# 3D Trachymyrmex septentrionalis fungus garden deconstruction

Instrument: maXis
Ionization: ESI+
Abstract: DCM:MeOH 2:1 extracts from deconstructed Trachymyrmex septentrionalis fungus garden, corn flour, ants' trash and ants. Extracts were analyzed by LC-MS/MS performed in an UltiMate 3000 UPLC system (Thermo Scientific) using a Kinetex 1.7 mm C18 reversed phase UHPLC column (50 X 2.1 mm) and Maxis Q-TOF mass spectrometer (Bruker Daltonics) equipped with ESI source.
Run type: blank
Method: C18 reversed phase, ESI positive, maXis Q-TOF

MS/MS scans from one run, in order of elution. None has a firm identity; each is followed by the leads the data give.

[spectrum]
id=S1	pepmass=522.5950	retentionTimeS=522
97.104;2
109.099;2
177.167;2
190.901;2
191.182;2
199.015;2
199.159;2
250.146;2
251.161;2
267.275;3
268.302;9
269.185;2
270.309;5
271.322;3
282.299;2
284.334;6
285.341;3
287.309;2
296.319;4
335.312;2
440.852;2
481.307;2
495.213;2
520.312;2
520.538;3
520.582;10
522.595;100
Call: Tentative composition C36H76N+.

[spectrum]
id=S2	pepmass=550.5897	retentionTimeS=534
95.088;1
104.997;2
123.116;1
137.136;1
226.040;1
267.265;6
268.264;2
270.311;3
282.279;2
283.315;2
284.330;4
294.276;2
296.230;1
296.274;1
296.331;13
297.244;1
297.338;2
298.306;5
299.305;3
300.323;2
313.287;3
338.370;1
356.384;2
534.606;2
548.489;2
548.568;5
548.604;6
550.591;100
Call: Tentative composition C37H76NO+. A better scan would help confirm this.

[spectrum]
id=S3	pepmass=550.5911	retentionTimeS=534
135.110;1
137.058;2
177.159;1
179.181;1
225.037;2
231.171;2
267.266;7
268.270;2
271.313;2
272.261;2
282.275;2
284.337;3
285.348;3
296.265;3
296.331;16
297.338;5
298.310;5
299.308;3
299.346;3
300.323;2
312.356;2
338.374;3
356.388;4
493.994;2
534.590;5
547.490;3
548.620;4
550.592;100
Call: Tentative composition C37H76NO+.

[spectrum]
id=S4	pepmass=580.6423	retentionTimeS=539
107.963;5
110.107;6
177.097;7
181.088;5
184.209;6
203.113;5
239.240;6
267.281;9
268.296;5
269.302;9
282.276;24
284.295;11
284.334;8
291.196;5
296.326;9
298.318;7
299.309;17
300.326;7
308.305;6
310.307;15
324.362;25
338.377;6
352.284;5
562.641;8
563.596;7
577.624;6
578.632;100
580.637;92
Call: Tentative composition C39H82NO+. A better scan would help confirm this.

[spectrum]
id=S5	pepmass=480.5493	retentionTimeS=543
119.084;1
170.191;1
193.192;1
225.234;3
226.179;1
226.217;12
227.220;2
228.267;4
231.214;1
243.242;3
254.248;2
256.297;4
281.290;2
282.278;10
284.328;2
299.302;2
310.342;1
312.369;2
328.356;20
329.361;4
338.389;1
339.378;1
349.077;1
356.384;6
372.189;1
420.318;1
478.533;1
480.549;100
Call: Tentative composition C33H70N+.

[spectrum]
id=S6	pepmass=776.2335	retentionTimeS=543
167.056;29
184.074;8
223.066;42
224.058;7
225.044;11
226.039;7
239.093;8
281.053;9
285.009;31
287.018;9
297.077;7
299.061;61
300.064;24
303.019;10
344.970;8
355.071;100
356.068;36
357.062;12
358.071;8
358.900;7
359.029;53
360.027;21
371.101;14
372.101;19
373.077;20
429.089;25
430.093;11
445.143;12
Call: Likely siloxane background ion.

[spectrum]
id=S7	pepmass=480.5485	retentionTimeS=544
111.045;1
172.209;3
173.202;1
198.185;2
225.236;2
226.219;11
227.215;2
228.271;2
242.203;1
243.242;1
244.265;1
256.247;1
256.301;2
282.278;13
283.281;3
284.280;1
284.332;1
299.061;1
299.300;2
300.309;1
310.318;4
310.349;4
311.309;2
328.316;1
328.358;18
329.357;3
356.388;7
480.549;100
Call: Tentative composition C33H70N+. A better scan would help confirm this.

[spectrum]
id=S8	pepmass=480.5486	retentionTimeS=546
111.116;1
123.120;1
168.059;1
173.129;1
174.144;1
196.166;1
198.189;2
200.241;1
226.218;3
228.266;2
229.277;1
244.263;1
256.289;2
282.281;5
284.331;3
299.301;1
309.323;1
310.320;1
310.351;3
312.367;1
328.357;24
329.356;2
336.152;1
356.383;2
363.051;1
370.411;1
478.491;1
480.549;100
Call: Tentative composition C33H70N+.

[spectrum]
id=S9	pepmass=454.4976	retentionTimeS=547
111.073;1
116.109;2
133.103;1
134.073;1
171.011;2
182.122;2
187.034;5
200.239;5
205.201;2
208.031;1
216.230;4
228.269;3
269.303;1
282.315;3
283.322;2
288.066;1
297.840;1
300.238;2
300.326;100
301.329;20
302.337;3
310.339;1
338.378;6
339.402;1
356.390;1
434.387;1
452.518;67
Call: Tentative composition C30H64NO+.
Assigned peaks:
  300.326: C19H42NO+
  338.378: C23H48N+

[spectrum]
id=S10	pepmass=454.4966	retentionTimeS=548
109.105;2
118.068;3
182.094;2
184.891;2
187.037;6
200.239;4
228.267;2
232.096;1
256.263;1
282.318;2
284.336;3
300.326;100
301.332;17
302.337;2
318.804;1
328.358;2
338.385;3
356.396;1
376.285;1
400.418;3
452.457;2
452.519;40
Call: Tentative composition C30H64NO+.
Assigned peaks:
  200.239: C13H30N+
  300.326: C19H42NO+

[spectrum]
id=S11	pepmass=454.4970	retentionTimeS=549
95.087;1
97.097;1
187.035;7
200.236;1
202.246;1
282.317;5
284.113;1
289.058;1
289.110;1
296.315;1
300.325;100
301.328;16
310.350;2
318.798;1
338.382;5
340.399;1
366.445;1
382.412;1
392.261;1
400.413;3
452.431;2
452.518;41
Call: Tentative composition C30H64NO+.
Assigned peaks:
  282.317: C19H40N+
  300.325: C19H42NO+

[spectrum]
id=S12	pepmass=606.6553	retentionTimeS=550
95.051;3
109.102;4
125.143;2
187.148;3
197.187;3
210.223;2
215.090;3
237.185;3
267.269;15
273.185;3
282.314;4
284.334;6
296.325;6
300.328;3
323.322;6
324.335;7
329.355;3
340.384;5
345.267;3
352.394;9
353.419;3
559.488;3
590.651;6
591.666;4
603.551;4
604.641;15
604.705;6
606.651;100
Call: Candidate ion formulas, none certain: C41H84NO+ (score 0.26, explains 37%). By mass alone: 109.102 C8H13+.

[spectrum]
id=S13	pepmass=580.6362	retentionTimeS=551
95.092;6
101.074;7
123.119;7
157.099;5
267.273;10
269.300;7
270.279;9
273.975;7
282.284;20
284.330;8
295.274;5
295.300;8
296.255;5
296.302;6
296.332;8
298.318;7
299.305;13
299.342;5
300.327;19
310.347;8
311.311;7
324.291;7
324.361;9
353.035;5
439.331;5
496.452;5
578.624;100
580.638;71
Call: Candidate ion formulas, none certain: C39H82NO+ (score 0.26, explains 39%).

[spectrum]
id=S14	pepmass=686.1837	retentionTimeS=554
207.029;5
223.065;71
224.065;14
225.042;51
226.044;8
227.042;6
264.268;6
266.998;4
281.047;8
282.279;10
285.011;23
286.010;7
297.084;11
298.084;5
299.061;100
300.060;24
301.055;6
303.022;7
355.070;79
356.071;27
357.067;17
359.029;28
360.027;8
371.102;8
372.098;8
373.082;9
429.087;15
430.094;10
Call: Likely siloxane background ion.

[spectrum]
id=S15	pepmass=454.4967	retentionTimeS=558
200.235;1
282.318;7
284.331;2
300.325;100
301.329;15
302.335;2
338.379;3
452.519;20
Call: Tentative composition C30H64NO+.
Assigned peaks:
  282.318: C19H40N+
  300.325: C19H42NO+

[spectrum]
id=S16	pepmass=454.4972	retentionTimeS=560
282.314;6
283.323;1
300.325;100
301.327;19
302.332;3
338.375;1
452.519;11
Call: Tentative composition C30H64NO+.
Assigned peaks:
  300.325: C19H42NO+

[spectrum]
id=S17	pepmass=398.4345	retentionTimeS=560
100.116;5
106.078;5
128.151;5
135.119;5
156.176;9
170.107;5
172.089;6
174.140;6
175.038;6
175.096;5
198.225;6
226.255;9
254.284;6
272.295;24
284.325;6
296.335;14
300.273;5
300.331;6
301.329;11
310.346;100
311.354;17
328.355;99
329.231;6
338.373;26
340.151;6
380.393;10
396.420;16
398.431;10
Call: Composition C26H56NO+; not identified further. A better scan would help confirm this.

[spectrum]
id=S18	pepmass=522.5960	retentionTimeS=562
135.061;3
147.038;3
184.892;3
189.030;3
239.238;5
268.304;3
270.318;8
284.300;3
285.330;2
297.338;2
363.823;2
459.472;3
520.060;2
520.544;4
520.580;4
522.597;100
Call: Tentative composition C36H76N+.

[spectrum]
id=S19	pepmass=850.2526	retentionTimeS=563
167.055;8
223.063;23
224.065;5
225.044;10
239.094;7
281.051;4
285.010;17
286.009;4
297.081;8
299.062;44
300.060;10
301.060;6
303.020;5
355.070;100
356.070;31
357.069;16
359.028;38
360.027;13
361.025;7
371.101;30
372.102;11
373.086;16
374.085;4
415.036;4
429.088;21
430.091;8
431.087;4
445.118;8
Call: Likely siloxane background ion.
